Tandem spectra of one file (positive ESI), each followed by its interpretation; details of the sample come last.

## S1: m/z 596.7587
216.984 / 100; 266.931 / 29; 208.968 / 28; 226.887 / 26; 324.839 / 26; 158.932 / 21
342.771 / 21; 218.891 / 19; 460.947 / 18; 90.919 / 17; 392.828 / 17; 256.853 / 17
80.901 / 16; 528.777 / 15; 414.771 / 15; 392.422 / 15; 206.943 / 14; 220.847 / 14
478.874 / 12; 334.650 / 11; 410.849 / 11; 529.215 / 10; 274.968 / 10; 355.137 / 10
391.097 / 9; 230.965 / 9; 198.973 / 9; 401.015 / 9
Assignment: Likely inorganic or metal-containing ion. Estimated probability 0.65. tR 367 s.

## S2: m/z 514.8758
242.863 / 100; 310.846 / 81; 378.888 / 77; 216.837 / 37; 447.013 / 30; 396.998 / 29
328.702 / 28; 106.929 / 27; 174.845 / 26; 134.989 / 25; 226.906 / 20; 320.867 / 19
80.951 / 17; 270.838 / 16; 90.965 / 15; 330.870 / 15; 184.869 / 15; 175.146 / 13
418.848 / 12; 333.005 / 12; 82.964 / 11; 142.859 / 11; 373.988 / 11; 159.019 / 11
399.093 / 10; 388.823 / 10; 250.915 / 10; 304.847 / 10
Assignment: Likely inorganic or metal-containing ion. Estimated probability 0.65. tR 367 s.

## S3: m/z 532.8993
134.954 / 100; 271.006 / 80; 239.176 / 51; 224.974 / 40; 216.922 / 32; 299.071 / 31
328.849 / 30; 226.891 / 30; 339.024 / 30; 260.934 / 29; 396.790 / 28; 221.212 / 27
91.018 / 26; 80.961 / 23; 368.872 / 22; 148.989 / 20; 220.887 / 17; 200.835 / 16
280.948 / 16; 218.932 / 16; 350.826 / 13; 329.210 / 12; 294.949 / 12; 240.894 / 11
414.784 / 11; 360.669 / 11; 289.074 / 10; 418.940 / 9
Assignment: Likely inorganic or metal-containing ion. Estimated probability 0.65. tR 367 s.

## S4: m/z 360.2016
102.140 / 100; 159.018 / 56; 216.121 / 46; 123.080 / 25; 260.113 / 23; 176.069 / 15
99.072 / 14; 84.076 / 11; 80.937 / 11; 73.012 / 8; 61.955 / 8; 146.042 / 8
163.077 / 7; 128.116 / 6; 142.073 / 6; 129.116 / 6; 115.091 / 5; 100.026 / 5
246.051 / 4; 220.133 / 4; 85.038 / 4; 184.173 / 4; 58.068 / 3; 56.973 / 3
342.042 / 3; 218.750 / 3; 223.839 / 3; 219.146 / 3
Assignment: Composition C17H30NO7+; not identified further. This scan alone may not settle the call. tR 370 s.

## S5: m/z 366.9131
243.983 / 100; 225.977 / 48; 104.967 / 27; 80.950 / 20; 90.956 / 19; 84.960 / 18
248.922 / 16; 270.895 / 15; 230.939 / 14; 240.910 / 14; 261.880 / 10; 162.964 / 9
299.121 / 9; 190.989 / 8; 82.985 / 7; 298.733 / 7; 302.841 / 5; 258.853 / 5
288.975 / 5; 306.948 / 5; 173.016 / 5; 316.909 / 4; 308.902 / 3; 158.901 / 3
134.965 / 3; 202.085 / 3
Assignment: Likely inorganic or metal-containing ion. Estimated probability 0.65. tR 370 s.

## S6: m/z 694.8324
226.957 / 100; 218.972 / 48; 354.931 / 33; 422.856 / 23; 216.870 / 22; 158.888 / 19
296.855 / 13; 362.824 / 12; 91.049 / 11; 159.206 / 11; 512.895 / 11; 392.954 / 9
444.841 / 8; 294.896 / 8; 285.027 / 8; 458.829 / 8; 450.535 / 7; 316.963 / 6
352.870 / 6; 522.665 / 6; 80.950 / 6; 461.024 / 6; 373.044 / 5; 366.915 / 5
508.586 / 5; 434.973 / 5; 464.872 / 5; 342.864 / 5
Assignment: Likely inorganic or metal-containing ion. Estimated probability 0.65. tR 370 s.

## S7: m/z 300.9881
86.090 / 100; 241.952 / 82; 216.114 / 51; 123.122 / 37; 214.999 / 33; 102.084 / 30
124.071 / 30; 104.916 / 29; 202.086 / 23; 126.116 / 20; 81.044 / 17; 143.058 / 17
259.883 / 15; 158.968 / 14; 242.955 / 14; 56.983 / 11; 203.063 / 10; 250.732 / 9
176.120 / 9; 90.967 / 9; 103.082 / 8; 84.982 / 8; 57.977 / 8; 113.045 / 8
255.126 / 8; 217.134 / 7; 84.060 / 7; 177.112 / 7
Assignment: No confident formula. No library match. tR 370 s.

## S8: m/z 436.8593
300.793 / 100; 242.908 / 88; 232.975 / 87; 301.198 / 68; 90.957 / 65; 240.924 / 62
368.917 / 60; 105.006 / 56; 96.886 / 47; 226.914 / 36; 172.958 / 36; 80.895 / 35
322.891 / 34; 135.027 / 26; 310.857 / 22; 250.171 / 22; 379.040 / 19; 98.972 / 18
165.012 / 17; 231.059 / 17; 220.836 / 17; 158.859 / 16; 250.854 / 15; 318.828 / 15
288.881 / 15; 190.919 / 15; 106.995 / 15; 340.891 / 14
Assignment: Likely inorganic or metal-containing ion. Estimated probability 0.65. tR 370 s.

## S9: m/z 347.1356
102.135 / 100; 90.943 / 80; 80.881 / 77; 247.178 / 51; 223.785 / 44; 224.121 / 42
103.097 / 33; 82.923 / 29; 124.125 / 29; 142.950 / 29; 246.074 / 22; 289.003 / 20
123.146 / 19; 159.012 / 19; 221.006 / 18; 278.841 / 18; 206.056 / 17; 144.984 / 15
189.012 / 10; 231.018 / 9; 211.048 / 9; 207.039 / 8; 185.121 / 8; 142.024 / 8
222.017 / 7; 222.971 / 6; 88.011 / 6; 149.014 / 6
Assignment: No confident formula. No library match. tR 371 s.

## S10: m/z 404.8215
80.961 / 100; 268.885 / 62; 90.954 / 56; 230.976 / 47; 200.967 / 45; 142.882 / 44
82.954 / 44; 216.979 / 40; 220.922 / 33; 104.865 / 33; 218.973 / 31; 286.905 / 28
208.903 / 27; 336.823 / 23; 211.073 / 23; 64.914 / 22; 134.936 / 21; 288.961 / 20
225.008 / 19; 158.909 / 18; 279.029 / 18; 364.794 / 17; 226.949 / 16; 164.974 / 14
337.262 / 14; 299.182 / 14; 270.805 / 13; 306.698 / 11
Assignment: Likely inorganic or metal-containing ion. Estimated probability 0.65. tR 371 s.

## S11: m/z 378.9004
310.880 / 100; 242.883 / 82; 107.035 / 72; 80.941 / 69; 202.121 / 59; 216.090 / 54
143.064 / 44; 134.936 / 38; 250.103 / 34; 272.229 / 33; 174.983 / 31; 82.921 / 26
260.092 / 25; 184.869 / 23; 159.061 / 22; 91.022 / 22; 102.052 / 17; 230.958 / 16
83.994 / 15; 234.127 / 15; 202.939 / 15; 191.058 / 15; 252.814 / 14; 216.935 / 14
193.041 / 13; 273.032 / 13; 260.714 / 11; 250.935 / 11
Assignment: No confident formula. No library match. tR 372 s.

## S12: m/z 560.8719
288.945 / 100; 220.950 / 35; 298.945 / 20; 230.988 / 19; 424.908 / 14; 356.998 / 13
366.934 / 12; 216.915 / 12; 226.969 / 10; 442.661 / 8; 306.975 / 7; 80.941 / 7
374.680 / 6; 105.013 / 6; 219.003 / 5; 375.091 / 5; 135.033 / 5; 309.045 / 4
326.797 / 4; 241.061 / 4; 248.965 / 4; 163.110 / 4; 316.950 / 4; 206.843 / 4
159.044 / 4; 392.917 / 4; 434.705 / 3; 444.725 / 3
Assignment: Likely inorganic or metal-containing ion. Estimated probability 0.65. tR 372 s.

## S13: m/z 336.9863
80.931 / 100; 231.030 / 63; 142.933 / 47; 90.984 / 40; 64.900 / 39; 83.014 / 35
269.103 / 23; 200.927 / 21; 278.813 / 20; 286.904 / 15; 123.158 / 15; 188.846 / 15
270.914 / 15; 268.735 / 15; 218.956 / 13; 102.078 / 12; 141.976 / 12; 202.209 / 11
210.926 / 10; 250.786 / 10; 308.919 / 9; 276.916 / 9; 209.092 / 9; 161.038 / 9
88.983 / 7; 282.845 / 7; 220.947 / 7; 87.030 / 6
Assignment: Likely inorganic or metal-containing ion. Estimated probability 0.65. tR 372 s.

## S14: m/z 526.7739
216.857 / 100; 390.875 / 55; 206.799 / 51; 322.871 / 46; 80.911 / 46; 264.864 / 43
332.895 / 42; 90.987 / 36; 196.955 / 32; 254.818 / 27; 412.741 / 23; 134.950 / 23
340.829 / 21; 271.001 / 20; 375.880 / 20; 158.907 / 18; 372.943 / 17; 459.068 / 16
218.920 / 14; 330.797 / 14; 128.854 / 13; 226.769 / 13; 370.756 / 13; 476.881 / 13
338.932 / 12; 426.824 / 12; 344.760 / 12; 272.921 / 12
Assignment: Likely inorganic or metal-containing ion. Estimated probability 0.65. tR 372 s.

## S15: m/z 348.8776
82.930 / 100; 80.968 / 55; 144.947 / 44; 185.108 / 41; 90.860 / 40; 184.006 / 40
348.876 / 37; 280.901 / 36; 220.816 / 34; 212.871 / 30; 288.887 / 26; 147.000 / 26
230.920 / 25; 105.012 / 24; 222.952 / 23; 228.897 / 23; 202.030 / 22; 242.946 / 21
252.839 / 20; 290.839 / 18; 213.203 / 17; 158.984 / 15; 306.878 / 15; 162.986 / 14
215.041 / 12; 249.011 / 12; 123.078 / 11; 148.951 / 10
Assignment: Likely inorganic or metal-containing ion. Estimated probability 0.65. tR 373 s.

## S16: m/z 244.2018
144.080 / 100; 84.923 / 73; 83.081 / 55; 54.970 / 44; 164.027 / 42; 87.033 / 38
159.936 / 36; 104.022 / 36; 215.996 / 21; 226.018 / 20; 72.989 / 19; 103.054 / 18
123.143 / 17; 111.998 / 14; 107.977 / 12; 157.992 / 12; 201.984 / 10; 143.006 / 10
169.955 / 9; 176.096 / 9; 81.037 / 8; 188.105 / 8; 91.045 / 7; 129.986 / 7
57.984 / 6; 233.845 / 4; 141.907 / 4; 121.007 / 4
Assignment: No confident formula. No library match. tR 373 s.

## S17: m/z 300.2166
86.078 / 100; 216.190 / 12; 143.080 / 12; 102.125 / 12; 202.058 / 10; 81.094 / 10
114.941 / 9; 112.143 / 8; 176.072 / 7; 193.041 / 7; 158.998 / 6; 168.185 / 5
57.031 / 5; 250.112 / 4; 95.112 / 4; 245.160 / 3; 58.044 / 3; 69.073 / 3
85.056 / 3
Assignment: Ion formula probably C16H30NO4+. This scan alone may not settle the call. Much of the strong signal is not assigned to this ion. tR 374 s.

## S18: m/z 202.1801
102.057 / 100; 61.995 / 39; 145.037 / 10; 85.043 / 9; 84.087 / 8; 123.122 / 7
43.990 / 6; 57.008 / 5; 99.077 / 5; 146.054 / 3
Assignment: Ion formula probably C11H24NO2+. Much of the strong signal is not assigned to this ion. tR 374 s.

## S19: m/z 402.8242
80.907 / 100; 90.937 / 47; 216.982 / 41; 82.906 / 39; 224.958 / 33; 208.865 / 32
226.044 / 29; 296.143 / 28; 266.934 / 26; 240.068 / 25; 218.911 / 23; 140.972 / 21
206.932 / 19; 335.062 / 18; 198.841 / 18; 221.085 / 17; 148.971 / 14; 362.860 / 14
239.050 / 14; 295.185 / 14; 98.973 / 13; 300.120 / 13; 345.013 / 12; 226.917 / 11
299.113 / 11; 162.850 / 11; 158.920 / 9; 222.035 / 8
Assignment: Likely inorganic or metal-containing ion. Estimated probability 0.65. tR 374 s.

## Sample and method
Organism: Homo sapiens
Acquired on: Orbitrap Eclipse
Study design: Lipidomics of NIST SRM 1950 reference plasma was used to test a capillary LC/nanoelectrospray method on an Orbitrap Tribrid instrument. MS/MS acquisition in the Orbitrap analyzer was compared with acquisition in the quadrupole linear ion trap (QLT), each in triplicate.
Method: MS/MS in quadrupole linear ion trap
Material: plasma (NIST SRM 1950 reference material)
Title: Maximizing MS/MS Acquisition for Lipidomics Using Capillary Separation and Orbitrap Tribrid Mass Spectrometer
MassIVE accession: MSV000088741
